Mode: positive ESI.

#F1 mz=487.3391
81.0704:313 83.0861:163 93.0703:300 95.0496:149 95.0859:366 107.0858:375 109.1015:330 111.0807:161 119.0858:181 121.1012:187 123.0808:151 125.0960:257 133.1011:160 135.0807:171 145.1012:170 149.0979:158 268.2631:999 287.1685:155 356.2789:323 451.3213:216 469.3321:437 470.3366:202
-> Low-mass fragments fit 145.1012 C11H13+, 135.0807 C9H11O+, 133.1011 C10H13+, 121.1012 C9H13+, 119.0858 C9H11+, 111.0807 C7H11O+, 109.1015 C8H13+, 107.0858 C8H11+, 95.0859 C7H11+, 95.0496 C6H7O+, 93.0703 C7H9+, 83.0861 C6H11+, 81.0704 C6H9+. No confident formula. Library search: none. Elutes at 4.9 min.

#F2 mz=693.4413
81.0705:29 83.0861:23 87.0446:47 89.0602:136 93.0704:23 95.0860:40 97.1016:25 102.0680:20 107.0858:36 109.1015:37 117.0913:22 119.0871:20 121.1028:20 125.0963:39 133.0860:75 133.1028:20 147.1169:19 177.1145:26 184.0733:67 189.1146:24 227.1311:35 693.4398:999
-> Low-mass fragments fit 147.1169 C11H15+, 133.0860 C6H13O3+, 117.0913 C6H13O2+, 109.1015 C8H13+, 107.0858 C8H11+, 97.1016 C7H13+, 95.0860 C7H11+, 93.0704 C7H9+, 89.0602 C4H9O2+, 87.0446 C4H7O2+, 83.0861 C6H11+, 81.0705 C6H9+. Often a marker: 133.0860 (polyethylene glycol unit), 89.0602 (polyethylene glycol unit); isomers are possible. No confident formula. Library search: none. Elutes at 5.2 min.

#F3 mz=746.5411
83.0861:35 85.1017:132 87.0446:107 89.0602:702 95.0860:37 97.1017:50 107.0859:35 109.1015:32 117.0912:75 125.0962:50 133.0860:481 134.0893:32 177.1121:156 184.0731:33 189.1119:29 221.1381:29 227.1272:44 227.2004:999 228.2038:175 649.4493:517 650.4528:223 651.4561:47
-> Low-mass fragments fit 133.0860 C6H13O3+, 117.0912 C6H13O2+, 97.1017 C7H13+, 89.0602 C4H9O2+, 87.0446 C4H7O2+, 85.1017 C6H13+. Often a marker: 133.0860 (polyethylene glycol unit), 89.0602 (polyethylene glycol unit); isomers are possible. No confident formula. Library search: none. Elutes at 5.4 min.

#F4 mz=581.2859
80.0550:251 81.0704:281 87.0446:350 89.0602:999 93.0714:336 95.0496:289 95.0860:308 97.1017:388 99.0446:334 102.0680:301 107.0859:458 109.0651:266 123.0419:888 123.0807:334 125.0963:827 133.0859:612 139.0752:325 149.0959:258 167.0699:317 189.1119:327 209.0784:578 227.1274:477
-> Low-mass fragments fit 149.0959 C10H13O+, 133.0859 C6H13O3+, 109.0651 C7H9O+, 107.0859 C8H11+, 99.0446 C5H7O2+, 97.1017 C7H13+, 95.0860 C7H11+, 95.0496 C6H7O+, 89.0602 C4H9O2+, 87.0446 C4H7O2+, 81.0704 C6H9+. Often a marker: 133.0859 (polyethylene glycol unit), 89.0602 (polyethylene glycol unit); isomers are possible. No confident formula. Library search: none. Elutes at 4.5 min.

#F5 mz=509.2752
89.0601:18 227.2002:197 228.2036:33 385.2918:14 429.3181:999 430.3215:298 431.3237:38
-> [M+Na]+ of C22H46O9S; a weak lead is C12-alkyl-5-ethoxy-sulfate, CCCCCCCCCCCCOCCOCCOCCOCCOCCOS(=O)(=O)O or something close to it. Likely class: Organic sulfuric acids and derivatives. Elutes at 5.4 min.
Ranked candidates for C22H46O9S [M+Na]+: 0.68 C12-alkyl-5-ethoxy-sulfate, CCCCCCCCCCCCOCCOCCOCCOCCOCCOS(=O)(=O)O; 0.32 not listed
Annotated peaks: 227.2002: C14H27O2+; 429.3181: C22H46NaO6+ loss of SO3

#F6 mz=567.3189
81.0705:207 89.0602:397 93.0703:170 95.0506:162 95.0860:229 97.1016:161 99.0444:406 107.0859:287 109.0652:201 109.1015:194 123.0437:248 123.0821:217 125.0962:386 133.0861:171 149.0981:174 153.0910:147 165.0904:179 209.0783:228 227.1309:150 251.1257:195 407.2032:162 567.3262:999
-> Low-mass fragments fit 133.0861 C6H13O3+, 109.1015 C8H13+, 109.0652 C7H9O+, 107.0859 C8H11+, 99.0444 C5H7O2+, 97.1016 C7H13+, 95.0860 C7H11+, 93.0703 C7H9+, 89.0602 C4H9O2+, 81.0705 C6H9+. Often a marker: 133.0861 (polyethylene glycol unit), 89.0602 (polyethylene glycol unit); isomers are possible. No confident formula. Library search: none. Elutes at 4.6 min.

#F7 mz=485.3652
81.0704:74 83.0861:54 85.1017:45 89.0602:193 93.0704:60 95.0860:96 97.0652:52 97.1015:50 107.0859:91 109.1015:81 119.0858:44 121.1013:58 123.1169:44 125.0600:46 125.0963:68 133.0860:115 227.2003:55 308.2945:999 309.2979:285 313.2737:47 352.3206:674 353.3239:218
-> Low-mass fragments fit 133.0860 C6H13O3+, 121.1013 C9H13+, 109.1015 C8H13+, 107.0859 C8H11+, 97.0652 C6H9O+, 95.0860 C7H11+, 93.0704 C7H9+, 89.0602 C4H9O2+, 83.0861 C6H11+, 81.0704 C6H9+. Often a marker: 89.0602 (polyethylene glycol unit); isomers are possible. No confident formula. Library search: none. Elutes at 5.2 min.

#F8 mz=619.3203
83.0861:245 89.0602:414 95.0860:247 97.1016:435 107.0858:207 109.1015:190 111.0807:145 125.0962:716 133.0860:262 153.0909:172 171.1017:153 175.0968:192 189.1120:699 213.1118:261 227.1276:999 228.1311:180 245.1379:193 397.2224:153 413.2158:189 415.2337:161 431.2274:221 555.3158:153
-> Low-mass fragments fit 171.1017 C9H15O3+, 133.0860 C6H13O3+, 111.0807 C7H11O+, 109.1015 C8H13+, 107.0858 C8H11+, 97.1016 C7H13+, 95.0860 C7H11+, 89.0602 C4H9O2+, 83.0861 C6H11+. Often a marker: 133.0860 (polyethylene glycol unit), 89.0602 (polyethylene glycol unit); isomers are possible. No confident formula. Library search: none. Elutes at 4.6 min.

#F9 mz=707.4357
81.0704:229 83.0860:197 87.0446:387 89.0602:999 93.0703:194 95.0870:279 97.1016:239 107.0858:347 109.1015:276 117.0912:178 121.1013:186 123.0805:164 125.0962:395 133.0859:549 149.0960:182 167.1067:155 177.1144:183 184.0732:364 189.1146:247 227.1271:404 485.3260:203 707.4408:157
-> Candidate ion formulas, none certain: C39H63O11+, score 0.53. The first would be C39H62O11 as [M+H]+. Assuming C39H63O11+: assigned ions: 485.3260 C30H45O5+, 227.1271 C12H19O4+, 167.1067 C10H15O2+, 149.0960 C10H13O+, 121.1013 C9H13+, 117.0912 C6H13O2+, 109.1015 C8H13+, 107.0858 C8H11+, 97.1016 C7H13+, 93.0703 C7H9+, 87.0446 C4H7O2+, 83.0860 C6H11+, 81.0704 C6H9+. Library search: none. Elutes at 5.2 min.

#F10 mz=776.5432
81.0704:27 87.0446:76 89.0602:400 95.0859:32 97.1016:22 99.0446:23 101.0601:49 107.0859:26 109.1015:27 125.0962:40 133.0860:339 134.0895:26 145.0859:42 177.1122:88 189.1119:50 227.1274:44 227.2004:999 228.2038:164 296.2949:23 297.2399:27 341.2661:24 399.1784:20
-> Low-mass fragments fit 133.0860 C6H13O3+, 89.0602 C4H9O2+, 87.0446 C4H7O2+. Often a marker: 133.0860 (polyethylene glycol unit), 89.0602 (polyethylene glycol unit); isomers are possible. No confident formula. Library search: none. Elutes at 5.3 min.

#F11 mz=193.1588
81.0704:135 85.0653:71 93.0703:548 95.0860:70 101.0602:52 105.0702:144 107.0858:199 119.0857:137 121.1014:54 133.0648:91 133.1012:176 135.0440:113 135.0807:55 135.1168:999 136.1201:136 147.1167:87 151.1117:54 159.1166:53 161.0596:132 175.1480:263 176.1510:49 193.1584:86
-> Ion C13H21O+, likely [M+H]+ of C13H20O; structure open. Elutes at 4.5 min.
Ranked candidates for C13H20O [M+H]+: 0.05 Ionone, CC(=O)C=CC1C(C)=CCCC1(C)C; 0.05 1-(3-methyl-6-prop-1-en-2-ylcyclohex-2-en-1-yl)propan-2-one, C=C(C)C1CCC(C)=CC1CC(C)=O; 0.04 pseudoionone, CC(=O)C=CC=C(C)CCC=C(C)C; 0.86 not listed
Annotated peaks: 81.0704: C6H9+; 85.0653: C5H9O+; 93.0703: C7H9+; 95.0860: C7H11+ loss of C6H10O; 105.0702: C8H9+ loss of C5H12O; 107.0858: C8H11+ loss of C5H10O; 119.0857: C9H11+ loss of C4H10O; 121.1014: C9H13+ loss of C4H8O; 133.1012: C10H13+ loss of C3H8O; 135.0807: C9H11O+ loss of C4H10; 135.1168: C10H15+ loss of C3H6O; 147.1167: C11H15+ loss of C2H6O; 151.1117: C10H15O+ loss of C3H6; 159.1166: C12H15+ loss of CH6O; 175.1480: C13H19+ loss of H2O; 193.1584: C13H21O+ (precursor)

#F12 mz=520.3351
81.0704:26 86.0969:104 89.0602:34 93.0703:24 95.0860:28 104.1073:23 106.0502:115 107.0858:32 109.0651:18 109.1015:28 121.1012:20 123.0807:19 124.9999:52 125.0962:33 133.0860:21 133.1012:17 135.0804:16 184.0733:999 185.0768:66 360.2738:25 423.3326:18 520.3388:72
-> Low-mass fragments fit 106.0502 C3H8NO3+, 86.0969 C5H12N+. No confident formula. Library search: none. Elutes at 5.0 min.

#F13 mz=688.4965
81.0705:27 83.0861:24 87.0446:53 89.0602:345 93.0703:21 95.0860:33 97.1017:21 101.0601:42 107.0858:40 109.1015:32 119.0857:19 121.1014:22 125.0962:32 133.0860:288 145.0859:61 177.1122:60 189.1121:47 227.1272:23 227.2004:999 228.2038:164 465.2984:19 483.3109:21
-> Low-mass fragments fit 145.0859 C7H13O3+, 133.0860 C6H13O3+, 89.0602 C4H9O2+, 87.0446 C4H7O2+. Often a marker: 133.0860 (polyethylene glycol unit), 89.0602 (polyethylene glycol unit); isomers are possible. Candidate ion formulas, none certain: C37H70NO10+, score 0.21. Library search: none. Elutes at 5.2 min.

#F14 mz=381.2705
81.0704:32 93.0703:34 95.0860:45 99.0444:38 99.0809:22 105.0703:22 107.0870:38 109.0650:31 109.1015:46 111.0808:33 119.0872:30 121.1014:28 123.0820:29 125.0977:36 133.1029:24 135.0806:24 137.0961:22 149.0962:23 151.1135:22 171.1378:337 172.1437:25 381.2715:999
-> Low-mass fragments fit 149.0962 C10H13O+, 137.0961 C9H13O+, 135.0806 C9H11O+, 121.1014 C9H13+, 111.0808 C7H11O+, 109.1015 C8H13+, 109.0650 C7H9O+, 105.0703 C8H9+, 99.0809 C6H11O+, 99.0444 C5H7O2+, 95.0860 C7H11+, 93.0703 C7H9+, 81.0704 C6H9+. No confident formula. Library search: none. Elutes at 4.6 min.

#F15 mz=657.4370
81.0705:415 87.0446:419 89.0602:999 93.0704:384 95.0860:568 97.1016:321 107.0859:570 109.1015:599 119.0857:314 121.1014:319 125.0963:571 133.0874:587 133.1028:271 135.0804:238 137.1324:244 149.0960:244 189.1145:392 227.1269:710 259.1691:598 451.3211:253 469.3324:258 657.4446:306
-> Candidate ion formulas, none certain: C39H61O8+, score 0.63; C31H67N2O8P2+, score 0.11. The first would be C39H60O8 as [M+H]+. Assuming C39H61O8+: assigned ions: 469.3324 C30H45O4+, 451.3211 C30H43O3+, 259.1691 C17H23O2+, 227.1269 C12H19O4+, 149.0960 C10H13O+, 137.1324 C10H17+, 135.0804 C9H11O+, 121.1014 C9H13+, 119.0857 C9H11+, 109.1015 C8H13+, 107.0859 C8H11+, 97.1016 C7H13+, 95.0860 C7H11+, 93.0704 C7H9+, 87.0446 C4H7O2+, 81.0705 C6H9+. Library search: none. Elutes at 5.1 min.

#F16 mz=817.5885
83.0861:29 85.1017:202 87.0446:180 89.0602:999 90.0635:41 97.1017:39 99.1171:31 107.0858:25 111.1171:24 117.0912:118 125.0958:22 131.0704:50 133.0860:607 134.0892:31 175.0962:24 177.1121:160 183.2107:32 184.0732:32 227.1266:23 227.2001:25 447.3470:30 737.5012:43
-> Ion formula probably C41H85O15+. Elutes at 5.5 min.
Ranked candidates for C41H84O15 [M+H]+: 0.43 CCCCCCCCCCCCCOCCOCCOCCOCCOCCOCCOCCOCCOCCOCCOCCOCCOCCOCCO; 0.57 not listed
Annotated peaks: 85.1017: C6H13+; 87.0446: C4H7O2+; 89.0602: C4H9O2+; 117.0912: C6H13O2+; 131.0704: C6H11O3+; 133.0860: C6H13O3+; 177.1121: C8H17O4+

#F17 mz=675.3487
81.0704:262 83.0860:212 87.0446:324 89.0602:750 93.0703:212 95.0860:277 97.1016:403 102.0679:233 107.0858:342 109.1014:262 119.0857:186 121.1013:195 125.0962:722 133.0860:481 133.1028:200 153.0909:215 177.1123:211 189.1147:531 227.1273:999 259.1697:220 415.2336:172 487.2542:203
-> Low-mass fragments fit 133.0860 C6H13O3+, 121.1013 C9H13+, 119.0857 C9H11+, 109.1014 C8H13+, 107.0858 C8H11+, 97.1016 C7H13+, 95.0860 C7H11+, 93.0703 C7H9+, 89.0602 C4H9O2+, 87.0446 C4H7O2+, 83.0860 C6H11+, 81.0704 C6H9+. Often a marker: 133.0860 (polyethylene glycol unit), 89.0602 (polyethylene glycol unit); isomers are possible. Candidate ion formulas, none certain: C35H51N2O11+, score 0.24. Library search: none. Elutes at 4.8 min.

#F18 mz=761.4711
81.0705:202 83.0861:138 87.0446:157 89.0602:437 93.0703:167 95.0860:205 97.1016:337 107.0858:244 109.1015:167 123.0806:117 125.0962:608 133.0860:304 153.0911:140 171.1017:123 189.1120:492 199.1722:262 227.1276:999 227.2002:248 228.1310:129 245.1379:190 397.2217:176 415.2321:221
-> Low-mass fragments fit 171.1017 C9H15O3+, 133.0860 C6H13O3+, 109.1015 C8H13+, 107.0858 C8H11+, 97.1016 C7H13+, 95.0860 C7H11+, 93.0703 C7H9+, 89.0602 C4H9O2+, 87.0446 C4H7O2+, 83.0861 C6H11+, 81.0705 C6H9+. Often a marker: 133.0860 (polyethylene glycol unit), 89.0602 (polyethylene glycol unit); isomers are possible. No confident formula. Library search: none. Elutes at 5.1 min.

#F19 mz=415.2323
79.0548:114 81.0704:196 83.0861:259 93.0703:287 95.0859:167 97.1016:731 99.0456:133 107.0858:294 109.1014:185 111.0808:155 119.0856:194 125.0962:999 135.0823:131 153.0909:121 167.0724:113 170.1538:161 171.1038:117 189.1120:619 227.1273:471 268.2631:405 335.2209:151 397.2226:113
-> Precursor loses H2O to 397.2226. Low-mass fragments fit 119.0856 C9H11+, 111.0808 C7H11O+, 109.1014 C8H13+, 107.0858 C8H11+, 97.1016 C7H13+, 95.0859 C7H11+, 93.0703 C7H9+, 83.0861 C6H11+, 81.0704 C6H9+, 79.0548 C6H7+. No confident formula. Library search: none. Elutes at 4.8 min.

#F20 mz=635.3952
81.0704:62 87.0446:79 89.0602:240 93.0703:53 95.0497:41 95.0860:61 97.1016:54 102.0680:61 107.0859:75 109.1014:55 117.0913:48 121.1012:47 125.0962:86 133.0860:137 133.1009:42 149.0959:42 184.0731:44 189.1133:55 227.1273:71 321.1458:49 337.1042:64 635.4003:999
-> Low-mass fragments fit 149.0959 C10H13O+, 133.1009 C10H13+, 133.0860 C6H13O3+, 121.1012 C9H13+, 117.0913 C6H13O2+, 109.1014 C8H13+, 107.0859 C8H11+, 97.1016 C7H13+, 95.0860 C7H11+, 95.0497 C6H7O+, 93.0703 C7H9+, 89.0602 C4H9O2+, 87.0446 C4H7O2+, 81.0704 C6H9+. Often a marker: 133.0860 (polyethylene glycol unit), 89.0602 (polyethylene glycol unit); isomers are possible. No confident formula. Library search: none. Elutes at 5.1 min.

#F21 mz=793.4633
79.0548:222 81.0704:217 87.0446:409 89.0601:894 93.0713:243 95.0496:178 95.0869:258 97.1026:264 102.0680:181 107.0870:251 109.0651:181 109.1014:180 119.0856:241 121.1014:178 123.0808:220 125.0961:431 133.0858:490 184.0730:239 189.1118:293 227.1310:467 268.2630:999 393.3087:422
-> Low-mass fragments fit 133.0858 C6H13O3+, 121.1014 C9H13+, 119.0856 C9H11+, 109.1014 C8H13+, 109.0651 C7H9O+, 95.0496 C6H7O+, 89.0601 C4H9O2+, 87.0446 C4H7O2+, 81.0704 C6H9+, 79.0548 C6H7+. Often a marker: 133.0858 (polyethylene glycol unit), 89.0601 (polyethylene glycol unit); isomers are possible. No confident formula. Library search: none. Elutes at 4.9 min.

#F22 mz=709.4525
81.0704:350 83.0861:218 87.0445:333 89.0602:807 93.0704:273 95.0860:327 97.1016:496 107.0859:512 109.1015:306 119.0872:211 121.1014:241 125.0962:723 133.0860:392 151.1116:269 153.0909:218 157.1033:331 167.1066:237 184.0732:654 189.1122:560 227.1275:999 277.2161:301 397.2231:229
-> Candidate ion formulas, none certain: C39H65O11+, score 0.65. The first would be C39H64O11 as [M+H]+. Assuming C39H65O11+: main product ions: 397.2231 C21H33O7+, 277.2161 C18H29O2+, 227.1275 C12H19O4+, 189.1122 C9H17O4+, 167.1066 C10H15O2+, 153.0909 C9H13O2+, 151.1116 C10H15O+, 121.1014 C9H13+, 109.1015 C8H13+, 107.0859 C8H11+, 97.1016 C7H13+, 95.0860 C7H11+, 93.0704 C7H9+, 87.0445 C4H7O2+, 83.0861 C6H11+, 81.0704 C6H9+. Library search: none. Elutes at 5.1 min.

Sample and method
Organism or sample type: Homo sapiens
MS platform: Q Exactive
Material: skin swab
Study: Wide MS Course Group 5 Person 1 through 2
Tags: Human Skin, Metabolomics, Meta-metabolimcs
